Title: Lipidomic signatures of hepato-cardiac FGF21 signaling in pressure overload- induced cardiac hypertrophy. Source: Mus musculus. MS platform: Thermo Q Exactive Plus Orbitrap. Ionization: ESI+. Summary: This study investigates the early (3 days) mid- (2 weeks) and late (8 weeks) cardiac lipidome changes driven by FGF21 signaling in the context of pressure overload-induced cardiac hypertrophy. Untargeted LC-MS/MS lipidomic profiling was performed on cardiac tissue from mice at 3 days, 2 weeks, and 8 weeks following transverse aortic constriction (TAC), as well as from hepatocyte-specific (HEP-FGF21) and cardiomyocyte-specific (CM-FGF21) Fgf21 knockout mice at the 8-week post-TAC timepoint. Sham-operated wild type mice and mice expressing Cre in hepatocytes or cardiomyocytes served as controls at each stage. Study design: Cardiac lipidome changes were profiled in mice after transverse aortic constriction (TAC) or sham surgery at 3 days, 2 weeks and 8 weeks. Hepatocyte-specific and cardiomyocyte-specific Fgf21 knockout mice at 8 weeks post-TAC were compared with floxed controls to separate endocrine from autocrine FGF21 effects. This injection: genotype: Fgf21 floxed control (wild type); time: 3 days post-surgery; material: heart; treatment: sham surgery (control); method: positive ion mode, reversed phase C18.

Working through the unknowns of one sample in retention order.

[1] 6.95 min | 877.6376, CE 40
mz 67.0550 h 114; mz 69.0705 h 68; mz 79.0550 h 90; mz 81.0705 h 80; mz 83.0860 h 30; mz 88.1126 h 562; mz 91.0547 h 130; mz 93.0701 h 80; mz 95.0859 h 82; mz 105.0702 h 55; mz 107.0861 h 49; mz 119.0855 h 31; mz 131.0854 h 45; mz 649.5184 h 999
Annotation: Ion formula probably C49H90NaO11+. Another ion of the same compound would help confirm this.

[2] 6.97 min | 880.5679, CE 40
mz 67.0549 h 201 ion C5H7+; mz 69.0706 h 49 ion C5H9+; mz 71.0862 h 64 ion C5H11+; mz 79.0548 h 59 ion C6H7+; mz 81.0705 h 195 ion C6H9+; mz 83.0861 h 37; mz 85.1017 h 33; mz 91.0546 h 29; mz 93.0703 h 53 ion C7H9+; mz 95.0859 h 166 ion C7H11+; mz 97.1016 h 27; mz 109.1014 h 56 ion C8H13+; mz 123.1168 h 25; mz 603.5340 h 999
Annotation: Ion C46H84NNaO11P+, likely [M+Na]+ of C46H84NO11P; structure open. Another ion of the same compound would help confirm this. Confidence 0.72. The spectrum may be mixed.

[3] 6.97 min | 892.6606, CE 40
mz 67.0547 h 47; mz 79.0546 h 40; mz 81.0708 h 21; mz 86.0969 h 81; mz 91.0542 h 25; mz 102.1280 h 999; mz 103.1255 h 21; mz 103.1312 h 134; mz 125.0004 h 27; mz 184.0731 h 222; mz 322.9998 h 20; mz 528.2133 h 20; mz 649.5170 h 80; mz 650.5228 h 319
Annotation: Fragments with one fitting formula: 102.1280 C6H16N+, 86.0969 C5H12N+. Formula: undetermined. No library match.

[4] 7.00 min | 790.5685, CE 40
mz 55.0551 h 111 ion C4H7+; mz 67.0550 h 250 ion C5H7+; mz 69.0706 h 145 ion C5H9+; mz 79.0548 h 236 ion C6H7+; mz 81.0705 h 197 ion C6H9+; mz 83.0861 h 82 ion C6H11+; mz 86.0969 h 115 ion C5H12N+; mz 91.0547 h 255 ion C7H7+; mz 93.0703 h 160 ion C7H9+; mz 95.0860 h 159 ion C7H11+; mz 105.0702 h 105 ion C8H9+; mz 131.0854 h 88 ion C10H11+; mz 184.0730 h 445; mz 649.5183 h 999
Annotation: Likely the lipid PC O-36:4 (C44H82NO7P, [M+Na]+). Another ion of the same compound would help confirm this. Confidence 0.75. The spectrum may be mixed.

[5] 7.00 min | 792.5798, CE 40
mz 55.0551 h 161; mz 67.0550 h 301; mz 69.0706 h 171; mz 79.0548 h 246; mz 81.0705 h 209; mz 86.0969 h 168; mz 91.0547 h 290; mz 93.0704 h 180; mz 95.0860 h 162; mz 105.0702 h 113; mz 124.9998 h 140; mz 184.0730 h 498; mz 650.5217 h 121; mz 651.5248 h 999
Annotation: Fragments with one fitting formula: 105.0702 C8H9+, 95.0860 C7H11+, 93.0704 C7H9+, 91.0547 C7H7+, 86.0969 C5H12N+, 81.0705 C6H9+, 79.0548 C6H7+, 69.0706 C5H9+, 67.0550 C5H7+, 55.0551 C4H7+. Often a marker: 91.0547 (benzyl or tropylium); isomers are possible. Formula: undetermined. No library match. The spectrum may be mixed.

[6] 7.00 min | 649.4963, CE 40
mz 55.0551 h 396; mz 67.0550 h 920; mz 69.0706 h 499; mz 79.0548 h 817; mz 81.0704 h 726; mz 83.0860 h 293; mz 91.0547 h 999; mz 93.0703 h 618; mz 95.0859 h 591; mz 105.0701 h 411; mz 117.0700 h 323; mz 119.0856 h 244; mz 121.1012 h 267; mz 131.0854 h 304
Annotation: Formula candidates: C46H65O2+ (100% of fragment height); C40H70ClO4+ (100% of fragment height). If right, neutral C46H64O2, [M+H]+. If C46H65O2+: fragments: 131.0854 C10H11+, 121.1012 C9H13+, 119.0856 C9H11+, 117.0700 C9H9+, 105.0701 C8H9+, 95.0859 C7H11+, 93.0703 C7H9+, 91.0547 C7H7+, 83.0860 C6H11+, 81.0704 C6H9+, 79.0548 C6H7+, 69.0706 C5H9+, 67.0550 C5H7+, 55.0551 C4H7+. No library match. The spectrum may be mixed.

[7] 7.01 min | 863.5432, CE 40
mz 67.0549 h 218 ion C5H7+; mz 69.0706 h 60 ion C5H9+; mz 71.0862 h 66 ion C5H11+; mz 79.0548 h 55 ion C6H7+; mz 81.0705 h 209 ion C6H9+; mz 83.0861 h 41 ion C6H11+; mz 85.1017 h 40 ion C6H13+; mz 91.0548 h 38; mz 93.0703 h 50 ion C7H9+; mz 95.0860 h 168 ion C7H11+; mz 109.1014 h 61 ion C8H13+; mz 123.1169 h 27; mz 341.3044 h 26; mz 603.5341 h 999
Annotation: Ion formula probably C46H81NaO11P+. Another ion of the same compound would help confirm this. Confidence 0.69. The spectrum may be mixed.

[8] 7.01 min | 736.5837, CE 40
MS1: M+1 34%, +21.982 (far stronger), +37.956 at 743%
mz 60.0816 h 52 ion C3H10N+; mz 71.0736 h 30; mz 86.0969 h 262 ion C5H12N+; mz 98.9844 h 32; mz 104.1072 h 24; mz 124.9998 h 191 ion C2H6O4P+; mz 184.0730 h 999 ion C5H15NO4P+; mz 736.5875 h 30 ion precursor
Annotation: A weak lead: PC O-32:0;O, C40H82NO8P, [M+H]+. Confidence 0.66.
